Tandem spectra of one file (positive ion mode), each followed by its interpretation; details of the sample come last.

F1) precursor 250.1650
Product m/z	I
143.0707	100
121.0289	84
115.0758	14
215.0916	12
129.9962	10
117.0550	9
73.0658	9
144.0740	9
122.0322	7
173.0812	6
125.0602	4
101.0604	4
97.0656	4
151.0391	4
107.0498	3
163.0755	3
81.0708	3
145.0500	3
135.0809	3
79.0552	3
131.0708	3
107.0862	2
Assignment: Tentative composition C11H24NO5+. RT = 5.8 min

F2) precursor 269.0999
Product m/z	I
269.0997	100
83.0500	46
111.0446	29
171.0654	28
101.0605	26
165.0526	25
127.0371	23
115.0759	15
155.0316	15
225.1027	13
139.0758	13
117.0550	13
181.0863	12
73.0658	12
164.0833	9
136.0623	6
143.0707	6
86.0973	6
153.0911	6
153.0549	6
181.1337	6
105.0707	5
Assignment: Fragments with one fitting formula: 117.0550 C5H9O3+, 115.0759 C6H11O2+, 111.0446 C6H7O2+, 105.0707 C8H9+, 101.0605 C5H9O2+, 86.0973 C5H12N+, 83.0500 C5H7O+, 73.0658 C4H9O+. No confident formula. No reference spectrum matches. RT = 5.8 min

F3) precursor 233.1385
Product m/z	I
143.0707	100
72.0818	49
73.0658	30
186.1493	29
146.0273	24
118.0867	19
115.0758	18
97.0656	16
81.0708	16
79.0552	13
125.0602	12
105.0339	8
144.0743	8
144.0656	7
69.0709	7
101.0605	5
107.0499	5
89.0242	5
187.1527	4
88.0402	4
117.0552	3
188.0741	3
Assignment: Tentative composition C11H21O5+. The call may need more than this one scan. RT = 5.8 min.
Peak formulas, by exact mass: 69.0709 C5H9+ | 73.0658 C4H9O+ | 79.0552 C6H7+ | 81.0708 C6H9+ | 89.0242 C3H5O3+ | 97.0656 C6H9O+ | 101.0605 C5H9O2+ | 105.0339 C7H5O+ | 107.0499 C7H7O+ | 115.0758 C6H11O2+ | 125.0602 C7H9O2+

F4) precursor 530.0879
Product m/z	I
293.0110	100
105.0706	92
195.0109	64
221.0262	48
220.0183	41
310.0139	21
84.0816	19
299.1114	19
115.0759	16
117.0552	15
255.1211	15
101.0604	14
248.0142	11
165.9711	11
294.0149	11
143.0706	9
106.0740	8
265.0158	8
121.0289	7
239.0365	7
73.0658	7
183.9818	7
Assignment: Fragments with one fitting formula: 117.0552 C5H9O3+, 115.0759 C6H11O2+, 105.0706 C8H9+, 101.0604 C5H9O2+, 84.0816 C5H10N+, 73.0658 C4H9O+. Often a marker: 84.0816 (lysine or pipecolate immonium); isomers are possible. No confident formula. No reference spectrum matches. RT = 5.9 min

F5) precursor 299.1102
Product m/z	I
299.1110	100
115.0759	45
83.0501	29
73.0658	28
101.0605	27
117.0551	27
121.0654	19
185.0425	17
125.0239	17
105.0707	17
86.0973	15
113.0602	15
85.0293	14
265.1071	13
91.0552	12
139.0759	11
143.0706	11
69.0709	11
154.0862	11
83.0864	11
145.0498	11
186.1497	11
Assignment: Fragments with one fitting formula: 121.0654 C8H9O+, 117.0551 C5H9O3+, 115.0759 C6H11O2+, 105.0707 C8H9+, 101.0605 C5H9O2+, 91.0552 C7H7+, 86.0973 C5H12N+, 85.0293 C4H5O2+, 83.0864 C6H11+, 83.0501 C5H7O+, 73.0658 C4H9O+, 69.0709 C5H9+. Often a marker: 91.0552 (benzyl or tropylium), 86.0973 (leucine or isoleucine immonium); isomers are possible. No confident formula. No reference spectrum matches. RT = 5.8 min

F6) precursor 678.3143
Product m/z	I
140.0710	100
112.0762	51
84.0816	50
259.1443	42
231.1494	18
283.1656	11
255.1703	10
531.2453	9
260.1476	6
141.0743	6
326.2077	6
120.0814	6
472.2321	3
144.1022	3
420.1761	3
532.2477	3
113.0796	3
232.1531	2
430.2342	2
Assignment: Fragments with one fitting formula: 120.0814 C8H10N+, 112.0762 C6H10NO+, 84.0816 C5H10N+. Often a marker: 84.0816 (lysine or pipecolate immonium); isomers are possible. No confident formula. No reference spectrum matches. RT = 5.9 min

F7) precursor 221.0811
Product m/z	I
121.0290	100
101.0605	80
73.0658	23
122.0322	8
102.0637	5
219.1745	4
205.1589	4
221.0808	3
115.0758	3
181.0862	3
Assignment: Tentative composition C12H13O4+. A better scan would help confirm this. RT = 5.8 min.
Peak formulas, by exact mass: 73.0658 C4H9O+ | 101.0605 C5H9O2+ | 121.0290 C7H5O2+ | 221.0808 C12H13O4+ precursor

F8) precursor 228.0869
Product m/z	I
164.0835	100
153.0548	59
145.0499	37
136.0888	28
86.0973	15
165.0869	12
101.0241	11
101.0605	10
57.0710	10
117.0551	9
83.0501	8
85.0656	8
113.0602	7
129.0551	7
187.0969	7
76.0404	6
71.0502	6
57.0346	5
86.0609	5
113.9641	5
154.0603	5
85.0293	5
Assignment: Losses from the precursor: C2H5NO2 to 153.0548. Ranked ion formulas (unconfirmed): C10H14NO5+ 0.84. The first would be C10H13NO5 as [M+H]+. If C10H14NO5+: fragments: 153.0548 C8H9O3+, 145.0499 C6H9O4+, 129.0551 C6H9O3+, 117.0551 C5H9O3+, 113.0602 C6H9O2+, 101.0605 C5H9O2+, 101.0241 C4H5O3+, 86.0609 C4H8NO+, 85.0656 C5H9O+, 85.0293 C4H5O2+, 83.0501 C5H7O+, 76.0404 C2H6NO2+, 71.0502 C4H7O+, 57.0710 C4H9+, 57.0346 C3H5O+. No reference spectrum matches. RT = 5.9 min

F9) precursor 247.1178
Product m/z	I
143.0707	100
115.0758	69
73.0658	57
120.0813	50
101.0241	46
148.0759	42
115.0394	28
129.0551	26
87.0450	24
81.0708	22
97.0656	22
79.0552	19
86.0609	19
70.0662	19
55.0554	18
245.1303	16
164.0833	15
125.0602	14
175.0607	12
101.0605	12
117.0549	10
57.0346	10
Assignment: Losses from the precursor: C5H8O4 to 115.0758, C6H10O4 to 101.0605. Fragments with one fitting formula: 125.0602 C7H9O2+, 120.0813 C8H10N+, 117.0549 C5H9O3+, 115.0394 C5H7O3+, 101.0605 C5H9O2+, 101.0241 C4H5O3+, 97.0656 C6H9O+, 87.0450 C4H7O2+, 86.0609 C4H8NO+, 81.0708 C6H9+, 79.0552 C6H7+, 73.0658 C4H9O+, 70.0662 C4H8N+, 57.0346 C3H5O+, 55.0554 C4H7+. Often a marker: 120.0813 (phenylalanine immonium), 70.0662 (proline immonium); isomers are possible. No confident formula. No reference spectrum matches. RT = 5.8 min

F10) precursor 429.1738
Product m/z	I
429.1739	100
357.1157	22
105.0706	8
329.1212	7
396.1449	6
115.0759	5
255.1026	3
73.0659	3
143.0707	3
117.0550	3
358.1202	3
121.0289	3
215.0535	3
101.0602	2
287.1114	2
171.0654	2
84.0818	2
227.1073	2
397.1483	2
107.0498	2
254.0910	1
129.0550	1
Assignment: Fragments with one fitting formula: 117.0550 C5H9O3+, 115.0759 C6H11O2+, 107.0498 C7H7O+, 105.0706 C8H9+, 101.0602 C5H9O2+, 84.0818 C5H10N+, 73.0659 C4H9O+. No confident formula. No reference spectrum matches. RT = 5.9 min

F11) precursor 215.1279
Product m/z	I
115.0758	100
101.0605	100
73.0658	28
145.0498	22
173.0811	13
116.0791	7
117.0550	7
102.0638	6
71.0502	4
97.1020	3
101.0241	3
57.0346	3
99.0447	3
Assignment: Tentative composition C11H19O4+. RT = 5.8 min.
Peak formulas, by exact mass: 71.0502 C4H7O+ | 73.0658 C4H9O+ | 101.0605 C5H9O2+ | 115.0758 C6H11O2+ | 117.0550 C5H9O3+ (C6H10O lost) | 145.0498 C6H9O4+ (C5H10 lost) | 173.0811 C8H13O4+ (C3H6 lost)

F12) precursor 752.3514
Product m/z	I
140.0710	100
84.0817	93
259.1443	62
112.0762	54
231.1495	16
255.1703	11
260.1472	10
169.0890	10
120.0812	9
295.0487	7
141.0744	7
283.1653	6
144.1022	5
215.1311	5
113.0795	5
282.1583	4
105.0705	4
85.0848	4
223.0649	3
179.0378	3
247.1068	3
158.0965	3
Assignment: Fragments with one fitting formula: 120.0812 C8H10N+, 112.0762 C6H10NO+, 84.0817 C5H10N+. Often a marker: 84.0817 (lysine or pipecolate immonium); isomers are possible. No confident formula. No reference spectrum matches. RT = 5.9 min

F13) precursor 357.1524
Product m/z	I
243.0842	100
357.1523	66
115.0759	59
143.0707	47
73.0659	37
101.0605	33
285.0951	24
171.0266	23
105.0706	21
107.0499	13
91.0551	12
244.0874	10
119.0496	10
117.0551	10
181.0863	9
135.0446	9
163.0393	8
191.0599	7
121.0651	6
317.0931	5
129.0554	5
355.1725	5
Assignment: Fragments with one fitting formula: 129.0554 C6H9O3+, 117.0551 C5H9O3+, 115.0759 C6H11O2+, 107.0499 C7H7O+, 105.0706 C8H9+, 101.0605 C5H9O2+, 91.0551 C7H7+, 73.0659 C4H9O+. Ranked ion formulas (unconfirmed): C15H26NaO8+ 0.25. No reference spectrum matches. RT = 5.8 min

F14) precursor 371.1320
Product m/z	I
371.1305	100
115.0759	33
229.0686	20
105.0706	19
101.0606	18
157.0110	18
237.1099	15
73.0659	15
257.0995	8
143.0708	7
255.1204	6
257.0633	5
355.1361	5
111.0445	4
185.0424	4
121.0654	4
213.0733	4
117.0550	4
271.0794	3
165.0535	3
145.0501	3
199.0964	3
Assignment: Fragments with one fitting formula: 121.0654 C8H9O+, 117.0550 C5H9O3+, 115.0759 C6H11O2+, 105.0706 C8H9+, 101.0606 C5H9O2+, 73.0659 C4H9O+. Ranked ion formulas (unconfirmed): C15H24NaO9+ 0.16. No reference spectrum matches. RT = 5.9 min

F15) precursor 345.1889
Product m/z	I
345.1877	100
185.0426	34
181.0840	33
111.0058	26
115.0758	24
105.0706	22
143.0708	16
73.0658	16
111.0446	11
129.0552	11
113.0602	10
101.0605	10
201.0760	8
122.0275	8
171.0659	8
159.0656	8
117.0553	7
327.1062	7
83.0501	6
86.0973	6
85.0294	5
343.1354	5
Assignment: Fragments with one fitting formula: 129.0552 C6H9O3+, 117.0553 C5H9O3+, 111.0446 C6H7O2+, 105.0706 C8H9+, 101.0605 C5H9O2+, 86.0973 C5H12N+, 85.0294 C4H5O2+, 83.0501 C5H7O+, 73.0658 C4H9O+. Often a marker: 86.0973 (leucine or isoleucine immonium); isomers are possible. No confident formula. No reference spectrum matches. RT = 5.8 min

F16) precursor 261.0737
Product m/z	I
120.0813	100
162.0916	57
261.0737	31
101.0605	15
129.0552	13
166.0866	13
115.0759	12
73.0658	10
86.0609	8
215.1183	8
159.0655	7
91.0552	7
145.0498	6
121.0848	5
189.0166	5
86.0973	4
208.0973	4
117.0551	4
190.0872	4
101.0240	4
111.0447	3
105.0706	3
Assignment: Fragments with one fitting formula: 129.0552 C6H9O3+, 115.0759 C6H11O2+, 101.0605 C5H9O2+, 91.0552 C7H7+, 86.0609 C4H8NO+, 73.0658 C4H9O+. No confident formula. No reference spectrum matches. RT = 5.8 min

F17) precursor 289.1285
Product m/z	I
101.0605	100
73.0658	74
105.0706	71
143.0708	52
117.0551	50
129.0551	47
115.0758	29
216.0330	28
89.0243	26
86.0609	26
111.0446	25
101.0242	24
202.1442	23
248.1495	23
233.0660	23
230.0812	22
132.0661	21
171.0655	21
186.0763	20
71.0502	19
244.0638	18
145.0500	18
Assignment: Losses from the precursor: C4H8 to 233.0660. Fragments with one fitting formula: 132.0661 C5H10NO3+, 117.0551 C5H9O3+, 111.0446 C6H7O2+, 105.0706 C8H9+, 101.0605 C5H9O2+, 101.0242 C4H5O3+, 89.0243 C3H5O3+, 86.0609 C4H8NO+, 73.0658 C4H9O+, 71.0502 C4H7O+. No confident formula. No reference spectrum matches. RT = 5.9 min

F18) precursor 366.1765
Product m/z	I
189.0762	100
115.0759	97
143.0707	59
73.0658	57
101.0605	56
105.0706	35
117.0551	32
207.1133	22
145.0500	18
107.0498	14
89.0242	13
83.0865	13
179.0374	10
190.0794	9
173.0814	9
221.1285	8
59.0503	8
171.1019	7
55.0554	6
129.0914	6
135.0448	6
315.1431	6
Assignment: Fragments with one fitting formula: 117.0551 C5H9O3+, 115.0759 C6H11O2+, 107.0498 C7H7O+, 105.0706 C8H9+, 101.0605 C5H9O2+, 89.0242 C3H5O3+, 83.0865 C6H11+, 73.0658 C4H9O+, 55.0554 C4H7+. No confident formula. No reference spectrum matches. RT = 5.8 min

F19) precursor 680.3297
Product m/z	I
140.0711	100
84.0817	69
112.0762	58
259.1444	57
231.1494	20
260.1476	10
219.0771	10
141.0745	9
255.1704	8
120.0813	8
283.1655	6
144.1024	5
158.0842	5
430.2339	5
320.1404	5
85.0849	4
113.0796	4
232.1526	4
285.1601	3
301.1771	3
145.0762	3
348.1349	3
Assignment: Fragments with one fitting formula: 120.0813 C8H10N+, 112.0762 C6H10NO+, 84.0817 C5H10N+. Often a marker: 84.0817 (lysine or pipecolate immonium); isomers are possible. No confident formula. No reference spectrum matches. RT = 5.8 min

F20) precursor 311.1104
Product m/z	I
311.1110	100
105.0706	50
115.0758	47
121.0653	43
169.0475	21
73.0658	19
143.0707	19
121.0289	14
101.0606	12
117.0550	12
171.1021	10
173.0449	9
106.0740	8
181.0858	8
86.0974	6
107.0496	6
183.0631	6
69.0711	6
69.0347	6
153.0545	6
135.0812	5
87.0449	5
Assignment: Fragments with one fitting formula: 135.0812 C9H11O+, 121.0653 C8H9O+, 117.0550 C5H9O3+, 115.0758 C6H11O2+, 107.0496 C7H7O+, 105.0706 C8H9+, 101.0606 C5H9O2+, 87.0449 C4H7O2+, 86.0974 C5H12N+, 73.0658 C4H9O+, 69.0711 C5H9+. No confident formula. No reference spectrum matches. RT = 5.9 min

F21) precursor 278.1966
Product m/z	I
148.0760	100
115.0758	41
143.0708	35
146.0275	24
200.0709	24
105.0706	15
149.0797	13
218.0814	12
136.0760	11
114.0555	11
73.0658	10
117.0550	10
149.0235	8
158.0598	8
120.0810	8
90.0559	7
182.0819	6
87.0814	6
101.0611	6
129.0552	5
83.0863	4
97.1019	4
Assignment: Fragments with one fitting formula: 117.0550 C5H9O3+, 90.0559 C3H8NO2+, 87.0814 C5H11O+, 73.0658 C4H9O+. Ranked ion formulas (unconfirmed): C13H28NO5+ 0.27. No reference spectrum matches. RT = 5.9 min

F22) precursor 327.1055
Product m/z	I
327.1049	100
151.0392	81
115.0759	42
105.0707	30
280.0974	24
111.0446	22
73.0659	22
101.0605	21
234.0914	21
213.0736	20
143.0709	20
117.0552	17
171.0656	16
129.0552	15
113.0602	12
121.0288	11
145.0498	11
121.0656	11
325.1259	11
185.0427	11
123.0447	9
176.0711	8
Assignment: Tentative composition C13H20NaO8+. This ion alone may not settle the call. RT = 5.8 min.
Peak formulas, by exact mass: 73.0659 C4H9O+ | 101.0605 C5H9O2+ | 105.0707 C8H9+ | 111.0446 C6H7O2+ | 113.0602 C6H9O2+ | 115.0759 C6H11O2+ | 117.0552 C5H9O3+ | 121.0288 C7H5O2+ | 121.0656 C8H9O+ | 123.0447 C7H7O2+ | 129.0552 C6H9O3+ | 145.0498 C6H9O4+ | 151.0392 C8H7O3+ | 171.0656 C8H11O4+ | 185.0427 C6H10NaO5+ | 213.0736 C8H14NaO5+ | 327.1049 C13H20NaO8+ precursor

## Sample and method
Organism or sample type: Fusarium fujikuroi
Mass spectrometer: Q Exactive
Treatment: unconditioned medium control
Medium: high-nitrogen ICI medium (60 mM NH4NO3)
Material: culture extract
Title: Fusarium
